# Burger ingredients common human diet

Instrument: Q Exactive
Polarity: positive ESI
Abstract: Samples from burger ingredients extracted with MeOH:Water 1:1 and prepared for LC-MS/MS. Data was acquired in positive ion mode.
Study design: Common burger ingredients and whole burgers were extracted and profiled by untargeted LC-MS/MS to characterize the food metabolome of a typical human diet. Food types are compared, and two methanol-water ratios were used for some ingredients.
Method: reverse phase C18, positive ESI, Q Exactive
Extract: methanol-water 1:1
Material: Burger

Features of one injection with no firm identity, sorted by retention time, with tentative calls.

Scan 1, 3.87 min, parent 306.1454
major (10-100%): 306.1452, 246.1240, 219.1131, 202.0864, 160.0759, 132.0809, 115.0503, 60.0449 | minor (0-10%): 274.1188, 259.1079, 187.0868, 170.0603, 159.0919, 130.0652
[M+H]+ of C15H19N3O4; probably COC(=O)C(Cc1c[nH]c2ccccc12)NC(=O)C(N)CO or a near isomer. Likely class: Carboxylic acids and derivatives. Confidence 0.75.
Annotated peaks: m/z 306.1452 C15H20N3O4+ (precursor) | m/z 274.1188 C14H16N3O3+ (CH4O lost) | m/z 246.1240 C13H16N3O2+ (C2H4O2 lost) | m/z 219.1131 C12H15N2O2+ (C3H5NO2 lost) | m/z 202.0864 C12H12NO2+ | m/z 187.0868 C11H11N2O+ | m/z 160.0759 C10H10NO+ | m/z 159.0919 C10H11N2+ | m/z 132.0809 C9H10N+ | m/z 115.0503 C4H7N2O2+ | m/z 60.0449 C2H6NO+
Structure candidates for C15H19N3O4 [M+H]+, most likely first: COC(=O)C(Cc1c[nH]c2ccccc12)NC(=O)C(N)CO 0.75 | other 0.25

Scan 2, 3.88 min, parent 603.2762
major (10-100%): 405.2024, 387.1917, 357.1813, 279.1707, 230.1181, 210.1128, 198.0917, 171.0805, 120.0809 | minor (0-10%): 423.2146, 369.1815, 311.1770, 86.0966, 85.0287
Precursor loses C12H20O10 to 279.1707. Small ions: 120.0809 C8H10N+, 86.0966 C5H12N+, 85.0287 C4H5O2+. Possible markers: 120.0809 (phenylalanine immonium). Formula: undetermined. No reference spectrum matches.

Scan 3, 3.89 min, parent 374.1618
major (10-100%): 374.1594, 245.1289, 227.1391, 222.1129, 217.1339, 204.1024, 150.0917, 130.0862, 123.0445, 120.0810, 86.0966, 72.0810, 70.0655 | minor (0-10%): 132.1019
Small ions: 150.0917 C9H12NO+, 132.1019 C6H14NO2+, 130.0862 C6H12NO2+, 123.0445 C7H7O2+, 120.0810 C8H10N+, 86.0966 C5H12N+, 72.0810 C4H10N+, 70.0655 C4H8N+. Possible markers: 120.0810 (phenylalanine immonium), 86.0966 (leucine or isoleucine immonium), 70.0655 (proline immonium). Formula: undetermined. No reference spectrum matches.

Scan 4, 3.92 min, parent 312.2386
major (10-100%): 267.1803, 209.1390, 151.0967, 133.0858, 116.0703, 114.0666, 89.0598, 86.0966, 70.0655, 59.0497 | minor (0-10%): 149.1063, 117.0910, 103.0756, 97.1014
Ion formula probably C14H34NO6+. The call may need more than this one scan. Confidence 0.72.
Annotated peaks: m/z 267.1803 C12H27O6+ (C2H7N lost) | m/z 209.1390 C9H21O5+ | m/z 151.0967 C6H15O4+ | m/z 133.0858 C6H13O3+ | m/z 117.0910 C6H13O2+ | m/z 103.0756 C5H11O2+ | m/z 97.1014 C7H13+ | m/z 89.0598 C4H9O2+ | m/z 59.0497 C3H7O+

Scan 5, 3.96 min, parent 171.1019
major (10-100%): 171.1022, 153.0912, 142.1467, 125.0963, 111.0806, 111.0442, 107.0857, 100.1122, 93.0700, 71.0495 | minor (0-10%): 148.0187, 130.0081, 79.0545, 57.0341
Likely formula C9H14O3 ([M+H]+, ion C9H15O3+). Confidence 0.81.
Annotated peaks: m/z 171.1022 C9H15O3+ (precursor) | m/z 153.0912 C9H13O2+ (H2O lost) | m/z 125.0963 C8H13O+ (CH2O2 lost) | m/z 111.0806 C7H11O+ (C2H4O2 lost) | m/z 111.0442 C6H7O2+ (C3H8O lost) | m/z 107.0857 C8H11+ (CH2O2 + H2O lost) | m/z 93.0700 C7H9+ (C2H6O3 lost) | m/z 79.0545 C6H7+ (C3H8O3 lost) | m/z 71.0495 C4H7O+ | m/z 57.0341 C3H5O+

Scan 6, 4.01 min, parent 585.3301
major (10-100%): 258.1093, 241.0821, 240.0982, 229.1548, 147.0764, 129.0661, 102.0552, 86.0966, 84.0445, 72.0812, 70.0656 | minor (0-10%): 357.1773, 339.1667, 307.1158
Small ions: 147.0764 C5H11N2O3+, 129.0661 C5H9N2O2+, 102.0552 C4H8NO2+, 86.0966 C5H12N+, 84.0445 C4H6NO+, 72.0812 C4H10N+, 70.0656 C4H8N+. Possible markers: 70.0656 (proline immonium). Formula: undetermined. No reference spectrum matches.

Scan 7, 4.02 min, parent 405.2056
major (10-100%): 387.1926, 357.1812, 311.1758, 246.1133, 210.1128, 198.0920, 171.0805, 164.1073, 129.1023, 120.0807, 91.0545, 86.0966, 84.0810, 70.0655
Small ions: 164.1073 C10H14NO+, 129.1023 C6H13N2O+, 120.0807 C8H10N+, 91.0545 C7H7+, 86.0966 C5H12N+, 84.0810 C5H10N+, 70.0655 C4H8N+. Possible markers: 120.0807 (phenylalanine immonium), 91.0545 (benzyl or tropylium), 86.0966 (leucine or isoleucine immonium). Formula: undetermined. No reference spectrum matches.

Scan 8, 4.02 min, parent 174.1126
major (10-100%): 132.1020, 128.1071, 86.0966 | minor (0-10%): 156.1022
[M+H]+ of C8H15NO3; a weak lead is N-acetyl-l-leucine, CC(=O)NC(CC(C)C)C(=O)O or something close to it. Likely class: Carboxylic acids and derivatives. Confidence 0.63.
Annotated peaks: m/z 132.1020 C6H14NO2+ (C2H2O lost) | m/z 128.1071 C7H14NO+ (CH2O2 lost) | m/z 86.0966 C5H12N+ (C3H4O3 lost)
Structure candidates for C8H15NO3 [M+H]+, most likely first: N-acetyl-l-leucine, CC(=O)NC(CC(C)C)C(=O)O 0.63 | N-Acetyl-allo-isoleucine, CCC(C)C(NC(C)=O)C(=O)O 0.06 | N-acetyl-d-norleucine, CCCCC(NC(C)=O)C(=O)O 0.06 | other 0.25

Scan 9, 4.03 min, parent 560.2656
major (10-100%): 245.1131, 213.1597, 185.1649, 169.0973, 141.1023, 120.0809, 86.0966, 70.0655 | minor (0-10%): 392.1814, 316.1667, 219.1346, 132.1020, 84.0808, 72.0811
Small ions: 169.0973 C8H13N2O2+, 141.1023 C7H13N2O+, 132.1020 C6H14NO2+, 120.0809 C8H10N+, 86.0966 C5H12N+, 72.0811 C4H10N+, 70.0655 C4H8N+. Possible markers: 120.0809 (phenylalanine immonium), 86.0966 (leucine or isoleucine immonium), 70.0655 (proline immonium). Formula: undetermined. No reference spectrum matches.

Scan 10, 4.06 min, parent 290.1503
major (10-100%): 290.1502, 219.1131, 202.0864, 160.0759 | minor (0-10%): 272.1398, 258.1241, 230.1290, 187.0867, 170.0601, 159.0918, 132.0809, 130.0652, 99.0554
[M+H]+ of C15H19N3O3; probably COC(=O)C(Cc1c[nH]c2ccccc12)NC(=O)C(C)N or a near isomer. Likely class: Carboxylic acids and derivatives. Confidence 0.76.
Annotated peaks: m/z 290.1502 C15H20N3O3+ (precursor) | m/z 230.1290 C13H16N3O+ (C2H4O2 lost) | m/z 219.1131 C12H15N2O2+ (C3H5NO lost) | m/z 202.0864 C12H12NO2+ (C3H8N2O lost) | m/z 187.0867 C11H11N2O+ | m/z 160.0759 C10H10NO+ | m/z 159.0918 C10H11N2+ | m/z 132.0809 C9H10N+ | m/z 99.0554 C4H7N2O+
Structure candidates for C15H19N3O3 [M+H]+, most likely first: COC(=O)C(Cc1c[nH]c2ccccc12)NC(=O)C(C)N 0.76 | other 0.24

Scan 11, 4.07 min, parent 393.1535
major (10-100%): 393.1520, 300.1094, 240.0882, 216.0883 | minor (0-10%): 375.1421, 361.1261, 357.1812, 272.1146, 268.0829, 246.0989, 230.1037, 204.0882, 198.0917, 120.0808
Tentatively COC(=O)NC(C(=O)OC)C(O)Cc1c(C)nc2n(C)c3nc[nH]c3c(=O)n12 (C16H20N6O6, [M+H]+). This scan alone may not settle the call. Confidence 0.52.
Annotated peaks: m/z 393.1520 C16H21N6O6+ (precursor) | m/z 375.1421 C16H19N6O5+ (H2O lost) | m/z 361.1261 C15H17N6O5+ (CH4O lost) | m/z 300.1094 C14H14N5O3+ (C2H7NO3 lost) | m/z 272.1146 C13H14N5O2+ | m/z 246.0989 C11H12N5O2+ | m/z 240.0882 C12H10N5O+ | m/z 230.1037 C11H12N5O+ | m/z 216.0883 C10H10N5O+ | m/z 204.0882 C9H10N5O+ | m/z 198.0917 C13H12NO+ | m/z 120.0808 C8H10N+
Structure candidates for C16H20N6O6 [M+H]+, most likely first: COC(=O)NC(C(=O)OC)C(O)Cc1c(C)nc2n(C)c3nc[nH]c3c(=O)n12 0.52 | other 0.48

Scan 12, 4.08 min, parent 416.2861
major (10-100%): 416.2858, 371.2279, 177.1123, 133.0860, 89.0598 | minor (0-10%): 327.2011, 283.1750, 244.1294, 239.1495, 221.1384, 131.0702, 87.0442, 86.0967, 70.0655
Likely formula C18H38O9 ([M+NH4]+, ion C18H42NO9+). Likely class: Organooxygen compounds. Confidence 0.84.
Annotated peaks: m/z 416.2858 C18H42NO9+ (precursor) | m/z 371.2279 C16H35O9+ (C2H7N lost) | m/z 327.2011 C14H31O8+ (C4H11NO lost) | m/z 283.1750 C12H27O7+ | m/z 177.1123 C8H17O4+ | m/z 133.0860 C6H13O3+ | m/z 89.0598 C4H9O2+
Structure candidates for C18H38O9 [M+NH4]+, most likely first: 3,6,9,12,15,18,21,24-octaoxahexacosan-1-ol, CCOCCOCCOCCOCCOCCOCCOCCOCCO 0.41 | other 0.59

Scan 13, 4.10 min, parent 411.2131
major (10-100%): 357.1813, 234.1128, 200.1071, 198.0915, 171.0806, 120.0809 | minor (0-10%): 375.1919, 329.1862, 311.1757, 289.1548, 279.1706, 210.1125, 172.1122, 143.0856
Likely formula C20H30N2O7 ([M+H]+, ion C20H31N2O7+). Likely class: Carboxylic acids and derivatives. Confidence 0.78.
Annotated peaks: m/z 375.1919 C20H27N2O5+ (2 H2O lost) | m/z 357.1813 C20H25N2O4+ (3 H2O lost) | m/z 329.1862 C19H25N2O3+ (CH6O4 lost) | m/z 311.1757 C19H23N2O2+ | m/z 289.1548 C16H21N2O3+ | m/z 279.1706 C15H23N2O3+ | m/z 234.1128 C13H16NO3+ | m/z 210.1125 C11H16NO3+ | m/z 200.1071 C13H14NO+ | m/z 198.0915 C13H12NO+ | m/z 172.1122 C12H14N+ | m/z 171.0806 C12H11O+ | m/z 143.0856 C11H11+ | m/z 120.0809 C8H10N+

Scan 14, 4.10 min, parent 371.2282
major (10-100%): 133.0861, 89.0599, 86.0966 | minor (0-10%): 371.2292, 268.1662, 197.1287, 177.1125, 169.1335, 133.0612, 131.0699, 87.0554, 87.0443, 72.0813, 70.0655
Small ions: 169.1335 C9H17N2O+, 133.0861 C6H13O3+, 89.0599 C4H9O2+, 87.0554 C3H7N2O+, 87.0443 C4H7O2+, 86.0966 C5H12N+, 70.0655 C4H8N+. Possible markers: 133.0861 (polyethylene glycol unit), 89.0599 (polyethylene glycol unit), 86.0966 (leucine or isoleucine immonium). Formula: undetermined. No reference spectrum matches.

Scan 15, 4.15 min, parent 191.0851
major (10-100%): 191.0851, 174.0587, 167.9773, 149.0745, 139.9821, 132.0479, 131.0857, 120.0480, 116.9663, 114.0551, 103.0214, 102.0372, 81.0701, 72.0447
Likely formula C7H14N2O2S ([M+H]+, ion C7H15N2O2S+). Likely class: Carboxylic acids and derivatives. Confidence 0.84.
Annotated peaks: m/z 191.0851 C7H15N2O2S+ (precursor) | m/z 174.0587 C7H12NO2S+ (NH3 lost) | m/z 149.0745 C5H13N2OS+ (C2H2O lost) | m/z 132.0479 C5H10NOS+ (C2H5NO lost) | m/z 120.0480 C4H10NOS+ (C3H5NO lost) | m/z 114.0551 C5H8NO2+ (C2H7NS lost) | m/z 103.0214 C4H7OS+ (C3H8N2O lost) | m/z 102.0372 C4H8NS+ (C3H7NO2 lost) | m/z 81.0701 C6H9+ | m/z 72.0447 C3H6NO+
Structure candidates for C7H14N2O2S [M+H]+, most likely first: S-[2-(3-aminopropanoylamino)ethyl] ethanethioate, CC(=O)SCCNC(=O)CCN 0.38 | CC(=O)NCCC(=O)SCCN (in silico) 0.04 | other 0.58

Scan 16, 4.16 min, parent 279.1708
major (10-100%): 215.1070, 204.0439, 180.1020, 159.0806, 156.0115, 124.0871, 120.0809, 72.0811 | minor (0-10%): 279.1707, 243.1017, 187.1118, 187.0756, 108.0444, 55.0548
[M+H]+ of C15H22N2O3; a weak lead is COC(=O)C(Cc1ccccc1)NC(=O)C(N)C(C)C or something close to it. Likely class: Carboxylic acids and derivatives. Confidence 0.55.
Annotated peaks: m/z 279.1707 C15H23N2O3+ (precursor) | m/z 215.1070 C14H15O2+ (CH8N2O lost) | m/z 187.1118 C13H15O+ (C2H8N2O2 lost) | m/z 187.0756 C12H11O2+ (C3H12N2O lost) | m/z 180.1020 C10H14NO2+ (C5H9NO lost) | m/z 159.0806 C11H11O+ | m/z 120.0809 C8H10N+ | m/z 108.0444 C6H6NO+ | m/z 72.0811 C4H10N+ | m/z 55.0548 C4H7+
Structure candidates for C15H22N2O3 [M+H]+, most likely first: COC(=O)C(Cc1ccccc1)NC(=O)C(N)C(C)C 0.55 | methyl 2-(2-aminopentanoylamino)-3-phenylpropanoate, CCCC(N)C(=O)NC(Cc1ccccc1)C(=O)OC 0.08 | other 0.37

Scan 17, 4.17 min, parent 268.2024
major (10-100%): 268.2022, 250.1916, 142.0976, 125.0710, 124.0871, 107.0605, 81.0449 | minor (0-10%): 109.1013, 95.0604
Tentatively CCCCCCCC(=O)NC(CO)Cc1cnc[nH]1 (C14H25N3O2, [M+H]+). Likely class: Fatty Acyls. Confidence 0.63.
Annotated peaks: m/z 268.2022 C14H26N3O2+ (precursor) | m/z 250.1916 C14H24N3O+ (H2O lost) | m/z 142.0976 C6H12N3O+ | m/z 125.0710 C6H9N2O+ | m/z 124.0871 C6H10N3+ | m/z 107.0605 C6H7N2+ | m/z 95.0604 C5H7N2+ | m/z 81.0449 C4H5N2+
Structure candidates for C14H25N3O2 [M+H]+, most likely first: CCCCCCCC(=O)NC(CO)Cc1cnc[nH]1 0.63 | other 0.37

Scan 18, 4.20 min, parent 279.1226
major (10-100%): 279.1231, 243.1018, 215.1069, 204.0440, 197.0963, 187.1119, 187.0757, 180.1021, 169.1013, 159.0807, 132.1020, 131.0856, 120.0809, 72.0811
Precursor loses 2 H2O to 243.1018, CH2O2 + H2O to 215.1069. Small ions: 169.1013 C13H13+, 132.1020 C6H14NO2+, 131.0856 C10H11+, 120.0809 C8H10N+, 72.0811 C4H10N+. Possible markers: 120.0809 (phenylalanine immonium). Formula: undetermined. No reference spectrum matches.

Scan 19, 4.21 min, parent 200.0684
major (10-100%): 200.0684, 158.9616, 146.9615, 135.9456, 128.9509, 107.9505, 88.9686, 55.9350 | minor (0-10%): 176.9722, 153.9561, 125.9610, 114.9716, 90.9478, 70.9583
The ion is C10H11NNaO2+. Another ion of the same compound would help confirm this. Much of the strong signal is not assigned to this ion.

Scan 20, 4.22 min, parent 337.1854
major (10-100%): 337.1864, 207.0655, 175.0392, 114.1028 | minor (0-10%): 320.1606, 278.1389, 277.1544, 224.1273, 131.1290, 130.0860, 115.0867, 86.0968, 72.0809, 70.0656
Tentatively Sinapoylagmatine, COc1cc(C=CC(=O)NCCCCN=C(N)N)cc(OC)c1O (C16H24N4O4, [M+H]+). Confidence 0.61.
Annotated peaks: m/z 337.1864 C16H25N4O4+ (precursor) | m/z 320.1606 C16H22N3O4+ (NH3 lost) | m/z 278.1389 C15H20NO4+ (CH5N3 lost) | m/z 277.1544 C15H21N2O3+ (CH4N2O lost) | m/z 207.0655 C11H11O4+ | m/z 175.0392 C10H7O3+ | m/z 115.0867 C5H11N2O+ | m/z 114.1028 C5H12N3+ | m/z 86.0968 C5H12N+ | m/z 70.0656 C4H8N+
Structure candidates for C16H24N4O4 [M+H]+, most likely first: Sinapoylagmatine, COc1cc(C=CC(=O)NCCCCN=C(N)N)cc(OC)c1O 0.61 | other 0.39

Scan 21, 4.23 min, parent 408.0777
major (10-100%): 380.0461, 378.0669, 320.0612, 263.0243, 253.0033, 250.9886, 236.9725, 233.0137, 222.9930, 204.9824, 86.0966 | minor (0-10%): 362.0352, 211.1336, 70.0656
Precursor loses C2H4 to 380.0461, CH2O to 378.0669. Ranked ion formulas (unconfirmed): C14H18NO13+ (93% of fragment height); C18H19ClN3O4S+ (92% of fragment height). If C14H18NO13+: main product ions: 380.0461 C12H14NO13+, 378.0669 C13H16NO12+, 362.0352 C12H12NO12+, 320.0612 C11H14NO10+, 263.0243 C5H11O12+, 253.0033 C3H9O13+, 250.9886 C3H7O13+, 236.9725 C2H5O13+, 233.0137 C4H9O11+, 222.9930 C2H7O12+, 204.9824 C2H5O11+, 86.0966 C5H12N+, 70.0656 C4H8N+. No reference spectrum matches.

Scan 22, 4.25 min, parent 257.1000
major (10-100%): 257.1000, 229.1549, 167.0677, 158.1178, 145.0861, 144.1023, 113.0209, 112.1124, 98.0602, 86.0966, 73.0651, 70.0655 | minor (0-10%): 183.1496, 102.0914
Small ions: 145.0861 C7H13O3+, 102.0914 C5H12NO+, 98.0602 C5H8NO+, 86.0966 C5H12N+, 73.0651 C4H9O+, 70.0655 C4H8N+. Possible markers: 86.0966 (leucine or isoleucine immonium), 70.0655 (proline immonium). Formula: undetermined. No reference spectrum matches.

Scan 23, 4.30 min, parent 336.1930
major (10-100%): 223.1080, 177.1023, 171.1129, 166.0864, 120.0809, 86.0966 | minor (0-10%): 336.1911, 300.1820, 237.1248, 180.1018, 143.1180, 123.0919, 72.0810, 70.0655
[M+H]+ of C17H25N3O4; a weak lead is Ile-Gly-Phe, CCC(C)C(N)C(=O)NCC(=O)NC(Cc1ccccc1)C(=O)O or something close to it. Likely class: Polypeptides. Confidence 0.60.
Annotated peaks: m/z 336.1911 C17H26N3O4+ (precursor) | m/z 223.1080 C11H15N2O3+ | m/z 180.1018 C10H14NO2+ | m/z 177.1023 C10H13N2O+ | m/z 171.1129 C8H15N2O2+ | m/z 166.0864 C9H12NO2+ | m/z 143.1180 C7H15N2O+ | m/z 120.0809 C8H10N+ | m/z 86.0966 C5H12N+ | m/z 72.0810 C4H10N+
Structure candidates for C17H25N3O4 [M+H]+, most likely first: Ile-Gly-Phe, CCC(C)C(N)C(=O)NCC(=O)NC(Cc1ccccc1)C(=O)O 0.60 | Leu-Gly-Phe, CC(C)CC(N)C(=O)NCC(=O)NC(Cc1ccccc1)C(=O)O 0.15 | other 0.25

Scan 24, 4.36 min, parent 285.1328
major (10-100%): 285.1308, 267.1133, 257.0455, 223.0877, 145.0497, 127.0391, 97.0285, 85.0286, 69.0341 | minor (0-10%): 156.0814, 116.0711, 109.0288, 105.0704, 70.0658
Ion formula probably C14H21O6+. Confidence 0.55.
Annotated peaks: m/z 285.1308 C14H21O6+ (precursor) | m/z 145.0497 C6H9O4+ | m/z 127.0391 C6H7O3+ | m/z 109.0288 C6H5O2+ | m/z 105.0704 C8H9+ | m/z 97.0285 C5H5O2+ | m/z 85.0286 C4H5O2+ | m/z 69.0341 C4H5O+
Structure candidates for C14H20O6 [M+H]+, most likely first: Phenylethyl 2-Glucoside, OCC1OC(OCCc2ccccc2)C(O)C(O)C1O 0.23 | other 0.77

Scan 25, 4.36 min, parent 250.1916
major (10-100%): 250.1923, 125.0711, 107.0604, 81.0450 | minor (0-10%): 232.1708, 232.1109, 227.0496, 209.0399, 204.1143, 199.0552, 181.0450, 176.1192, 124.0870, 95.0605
Ion formula probably C14H24N3O+. Confidence 0.75.
Annotated peaks: m/z 250.1923 C14H24N3O+ (precursor) | m/z 176.1192 C10H14N3+ (C4H10O lost) | m/z 125.0711 C6H9N2O+ | m/z 124.0870 C6H10N3+ | m/z 107.0604 C6H7N2+ | m/z 95.0605 C5H7N2+ | m/z 81.0450 C4H5N2+

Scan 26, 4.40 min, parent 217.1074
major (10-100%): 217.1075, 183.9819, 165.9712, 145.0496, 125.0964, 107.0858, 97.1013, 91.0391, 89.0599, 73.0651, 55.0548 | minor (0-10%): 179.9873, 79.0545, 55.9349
Ion formula probably C10H17O5+. The call may need more than this one scan. Confidence 0.76.
Annotated peaks: m/z 217.1075 C10H17O5+ (precursor) | m/z 145.0496 C6H9O4+ (C4H8O lost) | m/z 125.0964 C8H13O+ (C2H4O4 lost) | m/z 107.0858 C8H11+ | m/z 97.1013 C7H13+ | m/z 91.0391 C3H7O3+ | m/z 89.0599 C4H9O2+ | m/z 79.0545 C6H7+ | m/z 73.0651 C4H9O+ | m/z 55.0548 C4H7+
Structure candidates, most likely first: Lactone G (AA-DEG), O=C1CCCCC(=O)OCCOCCO1 as [M+H]+ 0.23 | bis(2-hydroxyethyl) hexanedioate, O=C(CCCCC(=O)OCCO)OCCO as [M+H-H2O]+ 0.07 | 6-[2-(2-hydroxyethoxy)ethoxy]-6-oxohexanoic acid, O=C(O)CCCCC(=O)OCCOCCO as [M+H-H2O]+ 0.03 | other 0.67

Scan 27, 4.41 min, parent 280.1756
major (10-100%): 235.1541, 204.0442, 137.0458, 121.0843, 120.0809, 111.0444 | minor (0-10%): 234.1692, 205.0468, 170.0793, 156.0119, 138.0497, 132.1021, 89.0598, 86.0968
The ion is C12H26NO6+. This scan alone may not settle the call. Confidence 0.98.
Annotated peaks: m/z 235.1541 C11H23O5+ (CH3NO lost) | m/z 111.0444 C6H7O2+ | m/z 89.0598 C4H9O2+

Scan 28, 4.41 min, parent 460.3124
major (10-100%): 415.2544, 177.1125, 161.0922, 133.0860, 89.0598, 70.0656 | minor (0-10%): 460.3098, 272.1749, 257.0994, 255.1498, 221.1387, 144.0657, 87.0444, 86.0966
Tentatively PEG-10EO, CCOCCOCCOCCOCCOCCOCCOCCOCCOCCO (C20H42O10, [M+NH4]+). Likely class: Organooxygen compounds. Confidence 0.52.
Annotated peaks: m/z 460.3098 C20H46NO10+ (precursor) | m/z 415.2544 C18H39O10+ (C2H7N lost) | m/z 177.1125 C8H17O4+ | m/z 133.0860 C6H13O3+ | m/z 89.0598 C4H9O2+ | m/z 87.0444 C4H7O2+
Structure candidates for C20H42O10 [M+NH4]+, most likely first: PEG-10EO, CCOCCOCCOCCOCCOCCOCCOCCOCCOCCO 0.52 | other 0.48

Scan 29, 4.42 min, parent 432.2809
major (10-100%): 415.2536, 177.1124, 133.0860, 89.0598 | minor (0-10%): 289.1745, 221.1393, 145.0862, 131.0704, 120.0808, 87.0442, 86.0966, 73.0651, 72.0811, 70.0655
[M+NH4]+ of C18H38O10, probably Nonaethylene glycol, OCCOCCOCCOCCOCCOCCOCCOCCOCCO. Likely class: Organooxygen compounds. Confidence 0.87.
Annotated peaks: m/z 415.2536 C18H39O10+ (NH3 lost) | m/z 177.1124 C8H17O4+ | m/z 145.0862 C7H13O3+ | m/z 133.0860 C6H13O3+ | m/z 89.0598 C4H9O2+ | m/z 87.0442 C4H7O2+
Structure candidates for C18H38O10 [M+NH4]+, most likely first: Nonaethylene glycol, OCCOCCOCCOCCOCCOCCOCCOCCOCCO 0.87 | other 0.13
